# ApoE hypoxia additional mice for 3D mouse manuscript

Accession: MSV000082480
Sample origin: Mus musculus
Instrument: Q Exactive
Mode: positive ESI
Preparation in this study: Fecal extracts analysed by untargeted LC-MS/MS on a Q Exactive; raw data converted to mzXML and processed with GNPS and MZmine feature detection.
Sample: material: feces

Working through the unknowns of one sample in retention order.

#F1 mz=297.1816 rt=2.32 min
picco 69.0703: 54 C5H9+ | picco 71.0859: 42 C5H11+ | picco 81.0701: 49 C6H9+
picco 86.0966: 363 C5H12N+ | picco 110.0716: 135 | picco 121.0401: 115 C6H5N2O+
picco 139.0509: 999 C6H7N2O2+ | picco 140.0541: 71 | picco 141.1281: 41 C9H17O+
picco 297.1814: 517 precursor
Ion formula probably C15H25N2O4+. This spectrum alone may not be enough to confirm it.

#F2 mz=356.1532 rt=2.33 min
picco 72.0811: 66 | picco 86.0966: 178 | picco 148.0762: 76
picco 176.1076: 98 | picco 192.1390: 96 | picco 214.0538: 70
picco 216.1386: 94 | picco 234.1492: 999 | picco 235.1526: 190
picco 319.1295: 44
Ion formula probably C16H23N2O7+. The selected precursor is its M+1 isotope peak.

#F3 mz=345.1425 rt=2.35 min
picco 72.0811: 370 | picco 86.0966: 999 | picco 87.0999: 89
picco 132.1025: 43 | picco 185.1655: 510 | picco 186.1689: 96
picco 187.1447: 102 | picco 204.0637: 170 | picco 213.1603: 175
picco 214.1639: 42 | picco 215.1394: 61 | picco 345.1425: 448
Small ions: 86.0966 C5H12N+, 72.0811 C4H10N+. Possible markers: 86.0966 (leucine or isoleucine immonium). No confident formula. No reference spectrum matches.

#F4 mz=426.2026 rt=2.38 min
picco 70.0655: 999 C4H8N+ | picco 72.0811: 152 C4H10N+ | picco 86.0966: 281 C5H12N+
picco 110.0716: 186 C5H8N3+ | picco 120.0812: 109 C8H10N+ | picco 136.0763: 343 C8H10NO+
picco 148.0762: 366 C9H10NO+ | picco 197.0818: 67 C10H13O4+ | picco 197.1293: 66 C10H17N2O2+
picco 233.1288: 370 C13H17N2O2+ | picco 261.1238: 129 C14H17N2O3+ | picco 273.0907: 261
picco 273.1602: 152 C16H21N2O2+ | picco 301.1553: 149 C17H21N2O3+
Ion formula probably C23H28N3O5+.
Possible structures for C23H27N3O5 [M+H]+ (probability): Pro-Tyr-Phe, O=C(O)C(Cc1ccccc1)NC(=O)C(Cc1ccc(O)cc1)NC(=O)C1CCCN1 20%; other 80%

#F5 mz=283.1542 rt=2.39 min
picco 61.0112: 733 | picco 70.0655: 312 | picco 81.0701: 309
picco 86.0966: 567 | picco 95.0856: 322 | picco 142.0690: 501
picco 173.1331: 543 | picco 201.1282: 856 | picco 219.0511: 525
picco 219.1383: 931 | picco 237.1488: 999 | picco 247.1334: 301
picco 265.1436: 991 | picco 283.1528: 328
Precursor loses H2O to 265.1436, 2 H2O to 247.1334, CH2O2 to 237.1488, CH2O2 + H2O to 219.1383. Small ions: 173.1331 C13H17+, 95.0856 C7H11+, 86.0966 C5H12N+, 81.0701 C6H9+, 70.0655 C4H8N+. Possible markers: 86.0966 (leucine or isoleucine immonium), 70.0655 (proline immonium). No confident formula. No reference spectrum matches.

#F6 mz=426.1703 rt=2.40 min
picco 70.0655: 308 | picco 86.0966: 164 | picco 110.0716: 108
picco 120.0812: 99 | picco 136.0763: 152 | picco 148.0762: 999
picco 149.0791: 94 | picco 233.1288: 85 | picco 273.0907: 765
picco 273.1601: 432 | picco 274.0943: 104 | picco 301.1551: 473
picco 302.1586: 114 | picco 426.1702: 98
Tentative formulas, best first: C19H28N3O6S+, score 0.61. If right, neutral C19H27N3O6S, [M+H]+. If C19H28N3O6S+: main product ions: 301.1551 C17H21N2O3+, 273.1601 C16H21N2O2+, 273.0907 C11H17N2O4S+, 233.1288 C13H17N2O2+, 148.0762 C9H10NO+, 136.0763 C8H10NO+, 120.0812 C8H10N+, 110.0716 C5H8N3+, 86.0966 C5H12N+, 70.0655 C4H8N+. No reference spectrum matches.

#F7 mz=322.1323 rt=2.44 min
picco 86.0966: 116 C5H12N+ | picco 107.0858: 149 C8H11+ | picco 123.1172: 68 C9H15+
picco 124.0762: 262 C7H10NO+ | picco 126.0224: 218 C2H8NO3S+ | picco 133.1017: 133 C10H13+
picco 136.0763: 104 C8H10NO+ | picco 151.1121: 683 C10H15O+ | picco 152.1154: 70
picco 164.0708: 999 C9H10NO2+ | picco 179.1072: 724 C11H15O2+ | picco 180.1104: 87
picco 182.0818: 804 C9H12NO3+ | picco 304.1216: 126 C13H22NO5S+ (H2O lost)
Ion formula probably C13H24NO6S+.

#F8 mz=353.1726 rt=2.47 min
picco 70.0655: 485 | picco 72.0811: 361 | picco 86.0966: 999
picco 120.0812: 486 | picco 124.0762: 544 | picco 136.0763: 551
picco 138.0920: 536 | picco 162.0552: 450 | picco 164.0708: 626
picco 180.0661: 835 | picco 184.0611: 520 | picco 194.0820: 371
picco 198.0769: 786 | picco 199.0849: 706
Small ions: 138.0920 C8H12NO+, 136.0763 C8H10NO+, 124.0762 C7H10NO+, 120.0812 C8H10N+, 86.0966 C5H12N+, 72.0811 C4H10N+, 70.0655 C4H8N+. Possible markers: 136.0763 (tyrosine immonium), 120.0812 (phenylalanine immonium), 86.0966 (leucine or isoleucine immonium). Tentative formulas, best first: C17H25N2O6+, score 0.38. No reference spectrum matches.
